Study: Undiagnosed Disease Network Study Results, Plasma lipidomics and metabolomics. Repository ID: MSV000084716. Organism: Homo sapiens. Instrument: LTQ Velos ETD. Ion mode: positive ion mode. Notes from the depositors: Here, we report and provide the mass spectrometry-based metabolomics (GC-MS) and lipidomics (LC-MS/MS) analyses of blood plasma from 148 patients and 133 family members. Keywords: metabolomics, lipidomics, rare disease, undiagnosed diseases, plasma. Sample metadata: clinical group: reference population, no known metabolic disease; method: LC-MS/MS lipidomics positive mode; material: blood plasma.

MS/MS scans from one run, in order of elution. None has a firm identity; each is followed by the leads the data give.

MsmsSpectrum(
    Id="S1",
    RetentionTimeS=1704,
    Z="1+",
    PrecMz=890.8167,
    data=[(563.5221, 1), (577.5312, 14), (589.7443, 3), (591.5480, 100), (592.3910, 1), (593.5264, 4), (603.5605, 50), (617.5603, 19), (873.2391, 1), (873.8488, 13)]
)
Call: Composition C56H108NO6+; not identified further. This scan alone may not settle the call.

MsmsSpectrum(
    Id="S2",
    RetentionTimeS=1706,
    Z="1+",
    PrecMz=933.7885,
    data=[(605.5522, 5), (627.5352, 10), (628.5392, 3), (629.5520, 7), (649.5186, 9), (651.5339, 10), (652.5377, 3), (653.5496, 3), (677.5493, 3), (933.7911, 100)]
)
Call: Tentative composition C59H106NaO6+.
Annotated peaks: 933.7911 C59H106NaO6+ (precursor) | 677.5493 C43H74NaO4+ | 649.5186 C41H70NaO4+ | 629.5520 C41H73O4+ | 605.5522 C39H73O4+

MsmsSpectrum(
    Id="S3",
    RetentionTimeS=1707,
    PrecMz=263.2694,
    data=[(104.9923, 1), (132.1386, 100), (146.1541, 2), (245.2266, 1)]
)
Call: Tentative composition C14H35N2O2+.
Annotated peaks: 132.1386 C7H18NO+

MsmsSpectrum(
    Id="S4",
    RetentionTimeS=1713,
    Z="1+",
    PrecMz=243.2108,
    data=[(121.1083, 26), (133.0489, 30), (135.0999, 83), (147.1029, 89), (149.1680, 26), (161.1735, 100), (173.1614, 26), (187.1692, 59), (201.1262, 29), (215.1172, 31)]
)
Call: Composition C18H27+; not identified further. This scan alone may not settle the call. Some main peaks are unassigned, so the spectrum may be mixed.

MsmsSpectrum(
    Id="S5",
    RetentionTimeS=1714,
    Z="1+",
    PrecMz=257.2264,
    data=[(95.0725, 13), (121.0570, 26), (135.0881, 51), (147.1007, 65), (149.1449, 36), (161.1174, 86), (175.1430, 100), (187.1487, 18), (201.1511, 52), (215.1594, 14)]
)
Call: Composition C19H29+; not identified further. This scan alone may not settle the call. Some main peaks are unassigned, so the spectrum may be mixed.

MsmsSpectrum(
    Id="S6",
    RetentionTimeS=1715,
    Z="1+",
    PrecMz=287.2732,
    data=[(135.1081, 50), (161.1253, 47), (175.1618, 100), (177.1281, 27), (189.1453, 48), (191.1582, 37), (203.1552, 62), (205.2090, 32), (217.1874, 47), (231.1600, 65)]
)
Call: Composition C21H35+; not identified further. This scan alone may not settle the call. Some main peaks are unassigned, so the spectrum may be mixed.

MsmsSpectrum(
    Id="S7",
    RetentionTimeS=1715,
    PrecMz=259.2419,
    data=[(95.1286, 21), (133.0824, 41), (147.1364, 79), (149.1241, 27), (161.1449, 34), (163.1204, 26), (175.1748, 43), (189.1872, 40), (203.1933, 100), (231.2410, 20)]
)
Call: Composition C19H31+; not identified further. This scan alone may not settle the call. Some main peaks are unassigned, so the spectrum may be mixed.

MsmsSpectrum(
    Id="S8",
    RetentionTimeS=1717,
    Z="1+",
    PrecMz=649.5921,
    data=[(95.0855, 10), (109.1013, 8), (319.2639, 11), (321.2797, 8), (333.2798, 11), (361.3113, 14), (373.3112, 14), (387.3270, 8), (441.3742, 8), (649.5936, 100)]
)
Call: Tentative composition C45H77O2+.
Annotated peaks: 649.5936 C45H77O2+ (precursor) | 441.3742 C30H49O2+ | 387.3270 C26H43O2+ | 373.3112 C25H41O2+ | 361.3113 C24H41O2+ | 333.2798 C22H37O2+ | 321.2797 C21H37O2+ | 319.2639 C21H35O2+ | 109.1013 C8H13+ | 95.0855 C7H11+

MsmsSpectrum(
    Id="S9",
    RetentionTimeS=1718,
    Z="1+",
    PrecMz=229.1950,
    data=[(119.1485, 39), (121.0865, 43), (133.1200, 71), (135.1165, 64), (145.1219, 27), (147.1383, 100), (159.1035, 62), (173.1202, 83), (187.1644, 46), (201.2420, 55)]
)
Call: Low-mass fragments fit 135.1165 C10H15+.

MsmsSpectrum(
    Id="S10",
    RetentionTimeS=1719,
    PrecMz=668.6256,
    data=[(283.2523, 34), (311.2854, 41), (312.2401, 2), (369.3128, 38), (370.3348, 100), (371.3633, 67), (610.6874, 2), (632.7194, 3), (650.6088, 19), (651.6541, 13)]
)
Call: Tentative composition C45H80NO2+. What was isolated is the M+2 isotope of that ion.

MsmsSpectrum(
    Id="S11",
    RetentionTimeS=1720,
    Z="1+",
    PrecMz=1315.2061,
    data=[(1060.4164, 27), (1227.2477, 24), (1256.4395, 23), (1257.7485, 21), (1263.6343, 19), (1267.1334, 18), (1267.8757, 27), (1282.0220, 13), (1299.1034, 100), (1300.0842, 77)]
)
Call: Tentative composition C90H156NO4+. This ion alone may not settle the call. Some main peaks are unassigned, so the spectrum may be mixed.

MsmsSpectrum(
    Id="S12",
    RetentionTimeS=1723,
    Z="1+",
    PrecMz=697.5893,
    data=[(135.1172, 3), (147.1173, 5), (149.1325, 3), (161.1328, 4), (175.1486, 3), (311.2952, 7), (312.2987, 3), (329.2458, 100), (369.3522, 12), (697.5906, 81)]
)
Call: Ion C47H78NaO2+, likely [M+Na]+ of C47H78O2; structure open. Likely class: Steroids and steroid derivatives.
Annotated peaks: 697.5906 C47H78NaO2+ (precursor) | 369.3522 C27H45+ | 329.2458 C20H34NaO2+ | 311.2952 C20H39O2+ | 161.1328 C12H17+ | 147.1173 C11H15+

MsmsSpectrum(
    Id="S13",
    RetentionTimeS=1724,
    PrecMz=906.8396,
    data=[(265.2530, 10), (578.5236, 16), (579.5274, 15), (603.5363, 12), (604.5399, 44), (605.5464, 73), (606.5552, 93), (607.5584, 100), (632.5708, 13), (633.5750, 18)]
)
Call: Tentative composition C57H110NO6+. What was isolated is the M+2 isotope of that ion.

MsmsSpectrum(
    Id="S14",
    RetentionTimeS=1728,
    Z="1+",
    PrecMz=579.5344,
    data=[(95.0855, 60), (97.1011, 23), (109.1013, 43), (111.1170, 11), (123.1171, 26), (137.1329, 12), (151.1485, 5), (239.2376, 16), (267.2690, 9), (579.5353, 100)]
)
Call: Tentative composition C37H71O4+.
Annotated peaks: 579.5353 C37H71O4+ (precursor) | 267.2690 C18H35O+ | 239.2376 C16H31O+ | 151.1485 C11H19+ | 137.1329 C10H17+ | 123.1171 C9H15+ | 111.1170 C8H15+ | 109.1013 C8H13+ | 97.1011 C7H13+ | 95.0855 C7H11+

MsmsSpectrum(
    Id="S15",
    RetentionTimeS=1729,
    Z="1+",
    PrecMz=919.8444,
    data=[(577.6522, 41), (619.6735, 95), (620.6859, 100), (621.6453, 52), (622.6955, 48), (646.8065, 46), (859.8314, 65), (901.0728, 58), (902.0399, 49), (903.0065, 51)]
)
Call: Composition C57H111N2O6+; not identified further. This ion alone may not settle the call.
